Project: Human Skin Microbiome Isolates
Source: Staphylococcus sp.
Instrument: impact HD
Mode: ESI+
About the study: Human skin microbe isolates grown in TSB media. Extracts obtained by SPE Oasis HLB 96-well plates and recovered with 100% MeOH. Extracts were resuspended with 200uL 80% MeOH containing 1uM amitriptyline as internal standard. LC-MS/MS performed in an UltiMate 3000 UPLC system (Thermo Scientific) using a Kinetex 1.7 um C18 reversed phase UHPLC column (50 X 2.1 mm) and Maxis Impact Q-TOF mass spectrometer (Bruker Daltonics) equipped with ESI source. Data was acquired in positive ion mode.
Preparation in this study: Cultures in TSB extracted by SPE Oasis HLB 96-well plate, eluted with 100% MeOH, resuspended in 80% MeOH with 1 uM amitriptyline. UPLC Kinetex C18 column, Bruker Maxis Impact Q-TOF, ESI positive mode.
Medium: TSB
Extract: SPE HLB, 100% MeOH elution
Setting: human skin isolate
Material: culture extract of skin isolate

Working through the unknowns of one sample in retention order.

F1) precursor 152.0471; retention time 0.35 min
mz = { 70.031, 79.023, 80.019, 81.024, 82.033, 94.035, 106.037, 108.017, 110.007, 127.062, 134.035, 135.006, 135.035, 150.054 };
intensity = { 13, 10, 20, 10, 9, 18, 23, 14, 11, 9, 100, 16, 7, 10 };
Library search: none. No confident formula. Precursor loses H2O to 134.035.

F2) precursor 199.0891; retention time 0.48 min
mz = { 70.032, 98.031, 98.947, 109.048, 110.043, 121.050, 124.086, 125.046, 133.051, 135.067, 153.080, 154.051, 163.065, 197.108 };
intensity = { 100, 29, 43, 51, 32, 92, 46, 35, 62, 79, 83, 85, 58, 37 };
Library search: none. No confident formula.

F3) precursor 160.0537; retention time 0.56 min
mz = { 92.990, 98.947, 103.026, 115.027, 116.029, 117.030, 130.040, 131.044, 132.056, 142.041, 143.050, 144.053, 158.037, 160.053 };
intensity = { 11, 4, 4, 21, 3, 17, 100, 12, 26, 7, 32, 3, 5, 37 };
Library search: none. No confident formula.

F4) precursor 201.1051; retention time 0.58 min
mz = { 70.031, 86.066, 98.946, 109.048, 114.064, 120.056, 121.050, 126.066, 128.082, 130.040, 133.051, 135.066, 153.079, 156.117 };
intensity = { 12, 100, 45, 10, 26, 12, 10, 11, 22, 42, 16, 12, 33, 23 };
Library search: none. No confident formula.

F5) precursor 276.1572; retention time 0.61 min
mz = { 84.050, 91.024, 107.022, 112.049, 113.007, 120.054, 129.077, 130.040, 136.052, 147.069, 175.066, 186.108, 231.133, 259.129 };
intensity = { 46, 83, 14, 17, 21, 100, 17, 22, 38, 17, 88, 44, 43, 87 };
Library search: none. No confident formula. Precursor loses NH3 to 259.129.

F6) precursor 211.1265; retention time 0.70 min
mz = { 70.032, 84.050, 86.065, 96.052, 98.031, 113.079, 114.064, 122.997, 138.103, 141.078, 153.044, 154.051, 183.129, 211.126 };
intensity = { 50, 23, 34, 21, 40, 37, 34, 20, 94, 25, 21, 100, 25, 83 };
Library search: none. No confident formula.

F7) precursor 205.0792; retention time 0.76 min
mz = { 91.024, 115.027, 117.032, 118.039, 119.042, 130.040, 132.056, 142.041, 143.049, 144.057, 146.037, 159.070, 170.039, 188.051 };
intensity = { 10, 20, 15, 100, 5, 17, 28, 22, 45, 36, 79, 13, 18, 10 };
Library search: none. No confident formula. Precursor loses NH3 to 188.051.

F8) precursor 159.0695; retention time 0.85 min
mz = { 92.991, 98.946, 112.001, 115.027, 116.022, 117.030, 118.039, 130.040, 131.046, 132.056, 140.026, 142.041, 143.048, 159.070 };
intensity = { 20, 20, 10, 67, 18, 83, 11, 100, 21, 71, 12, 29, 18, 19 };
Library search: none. No confident formula.

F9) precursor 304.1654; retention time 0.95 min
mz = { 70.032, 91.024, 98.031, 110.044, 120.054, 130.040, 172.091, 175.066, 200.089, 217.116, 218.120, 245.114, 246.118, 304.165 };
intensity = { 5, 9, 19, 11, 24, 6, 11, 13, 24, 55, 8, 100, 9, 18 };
Probably not a sample metabolite as such: magnesium adduct ion, MgC14H29O3Cl+.

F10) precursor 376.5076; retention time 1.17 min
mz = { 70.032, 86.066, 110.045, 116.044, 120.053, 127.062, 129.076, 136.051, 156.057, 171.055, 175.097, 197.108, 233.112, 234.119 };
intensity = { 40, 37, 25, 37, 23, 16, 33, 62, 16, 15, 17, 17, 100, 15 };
Likely inorganic or metal-containing ion. A better scan would help confirm this.

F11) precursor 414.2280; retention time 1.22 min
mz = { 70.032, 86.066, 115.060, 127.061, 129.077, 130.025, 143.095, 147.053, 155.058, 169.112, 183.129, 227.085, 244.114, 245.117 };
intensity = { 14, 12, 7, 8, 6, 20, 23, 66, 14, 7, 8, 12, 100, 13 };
Probably not a sample metabolite as such: magnesium adduct ion, MgC18H36N3O4S+.

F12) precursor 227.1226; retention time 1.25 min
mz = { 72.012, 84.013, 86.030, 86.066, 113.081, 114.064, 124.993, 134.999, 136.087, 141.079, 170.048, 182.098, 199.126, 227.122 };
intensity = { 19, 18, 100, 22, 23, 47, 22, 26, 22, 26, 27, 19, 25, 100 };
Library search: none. No confident formula.

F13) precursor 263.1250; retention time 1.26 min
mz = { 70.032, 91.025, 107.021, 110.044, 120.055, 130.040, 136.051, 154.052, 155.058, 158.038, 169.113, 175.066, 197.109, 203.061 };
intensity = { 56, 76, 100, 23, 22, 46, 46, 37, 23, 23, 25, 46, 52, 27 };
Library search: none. No confident formula. Small ions: 130.040 C7H4N3+.

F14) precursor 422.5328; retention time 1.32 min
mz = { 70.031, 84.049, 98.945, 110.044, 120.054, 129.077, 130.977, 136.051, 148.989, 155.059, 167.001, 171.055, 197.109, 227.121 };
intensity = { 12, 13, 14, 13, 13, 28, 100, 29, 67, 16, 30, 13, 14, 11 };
Likely inorganic or metal-containing ion. A better scan would help confirm this.

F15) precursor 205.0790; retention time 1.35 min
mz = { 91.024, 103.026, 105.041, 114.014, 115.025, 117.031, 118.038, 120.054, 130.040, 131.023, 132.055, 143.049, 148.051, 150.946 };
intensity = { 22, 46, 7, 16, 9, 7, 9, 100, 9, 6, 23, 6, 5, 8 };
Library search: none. No confident formula. Precursor loses C3H9NO2 to 114.014.

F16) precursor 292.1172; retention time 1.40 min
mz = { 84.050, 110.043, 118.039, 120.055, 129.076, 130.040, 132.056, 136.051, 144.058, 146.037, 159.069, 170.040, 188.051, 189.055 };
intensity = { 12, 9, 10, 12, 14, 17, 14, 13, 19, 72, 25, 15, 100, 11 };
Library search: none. No confident formula. Small ions: 132.056 C7H6N3+, 130.040 C7H4N3+.

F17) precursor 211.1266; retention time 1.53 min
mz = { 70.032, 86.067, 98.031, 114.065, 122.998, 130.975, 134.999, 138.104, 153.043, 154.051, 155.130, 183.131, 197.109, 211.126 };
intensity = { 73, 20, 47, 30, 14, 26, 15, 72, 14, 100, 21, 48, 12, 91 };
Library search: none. No confident formula. Precursor loses CO to 183.131.

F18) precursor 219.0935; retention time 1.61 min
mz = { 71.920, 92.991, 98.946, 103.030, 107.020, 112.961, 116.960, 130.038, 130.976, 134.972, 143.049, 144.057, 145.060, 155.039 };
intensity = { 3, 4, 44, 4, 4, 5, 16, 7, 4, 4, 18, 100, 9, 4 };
Likely inorganic or metal-containing ion. A better scan would help confirm this.

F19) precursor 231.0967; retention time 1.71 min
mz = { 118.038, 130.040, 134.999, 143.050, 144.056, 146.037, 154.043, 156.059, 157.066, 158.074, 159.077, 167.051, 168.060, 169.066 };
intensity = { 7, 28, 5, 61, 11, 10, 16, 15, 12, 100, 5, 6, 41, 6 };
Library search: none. No confident formula.

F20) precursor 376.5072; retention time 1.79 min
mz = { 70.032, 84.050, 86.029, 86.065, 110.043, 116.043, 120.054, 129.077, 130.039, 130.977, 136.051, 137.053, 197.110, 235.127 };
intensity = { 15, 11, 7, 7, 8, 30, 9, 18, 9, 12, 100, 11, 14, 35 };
Likely inorganic or metal-containing ion. A better scan would help confirm this.

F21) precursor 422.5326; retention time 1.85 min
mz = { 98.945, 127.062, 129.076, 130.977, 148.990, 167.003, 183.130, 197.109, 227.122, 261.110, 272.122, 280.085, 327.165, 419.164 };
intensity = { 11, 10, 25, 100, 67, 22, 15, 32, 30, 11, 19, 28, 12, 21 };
Likely inorganic or metal-containing ion. A better scan would help confirm this.

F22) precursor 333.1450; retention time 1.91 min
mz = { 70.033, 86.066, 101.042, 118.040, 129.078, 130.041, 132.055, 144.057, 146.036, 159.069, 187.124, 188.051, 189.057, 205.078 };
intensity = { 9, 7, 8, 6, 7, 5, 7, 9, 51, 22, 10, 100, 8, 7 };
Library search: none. No confident formula. Small ions: 132.055 C7H6N3+, 118.040 C6H4N3+.

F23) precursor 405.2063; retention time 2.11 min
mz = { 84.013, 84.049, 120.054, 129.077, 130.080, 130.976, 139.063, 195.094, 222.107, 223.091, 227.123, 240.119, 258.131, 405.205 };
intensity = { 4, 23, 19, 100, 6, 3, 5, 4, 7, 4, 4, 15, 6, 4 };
Probably not a sample metabolite as such: magnesium adduct ion, MgC14H34N2O8Na+.

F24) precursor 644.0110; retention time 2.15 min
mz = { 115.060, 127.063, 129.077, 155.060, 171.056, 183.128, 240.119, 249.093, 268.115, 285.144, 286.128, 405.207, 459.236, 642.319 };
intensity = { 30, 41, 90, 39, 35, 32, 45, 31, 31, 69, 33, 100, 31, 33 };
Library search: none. No confident formula.

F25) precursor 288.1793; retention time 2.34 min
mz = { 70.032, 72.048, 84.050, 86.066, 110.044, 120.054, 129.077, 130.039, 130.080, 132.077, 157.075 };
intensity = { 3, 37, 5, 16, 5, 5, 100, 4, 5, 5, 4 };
Probably not a sample metabolite as such: magnesium adduct ion, MgC13H28O5+.

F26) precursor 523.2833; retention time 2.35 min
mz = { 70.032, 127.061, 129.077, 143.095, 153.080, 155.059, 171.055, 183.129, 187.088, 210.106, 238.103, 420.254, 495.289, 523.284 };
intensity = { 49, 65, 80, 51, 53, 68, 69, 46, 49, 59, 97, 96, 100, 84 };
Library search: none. No confident formula.

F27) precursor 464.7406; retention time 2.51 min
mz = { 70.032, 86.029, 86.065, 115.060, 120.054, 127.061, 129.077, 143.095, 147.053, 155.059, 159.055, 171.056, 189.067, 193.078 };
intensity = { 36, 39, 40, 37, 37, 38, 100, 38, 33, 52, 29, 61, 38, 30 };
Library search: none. No confident formula. Small ions: 159.055 C9H7N2O+.

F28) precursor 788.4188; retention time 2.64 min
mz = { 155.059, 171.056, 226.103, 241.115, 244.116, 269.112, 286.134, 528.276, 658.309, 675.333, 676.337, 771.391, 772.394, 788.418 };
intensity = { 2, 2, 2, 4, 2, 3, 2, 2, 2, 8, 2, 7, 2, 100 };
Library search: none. No confident formula. Precursor loses NH3 to 771.391.

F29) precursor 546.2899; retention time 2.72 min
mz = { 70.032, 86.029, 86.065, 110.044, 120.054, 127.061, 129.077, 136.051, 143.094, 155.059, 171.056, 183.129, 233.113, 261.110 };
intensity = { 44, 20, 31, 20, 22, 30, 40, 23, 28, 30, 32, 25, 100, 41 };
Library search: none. No confident formula.
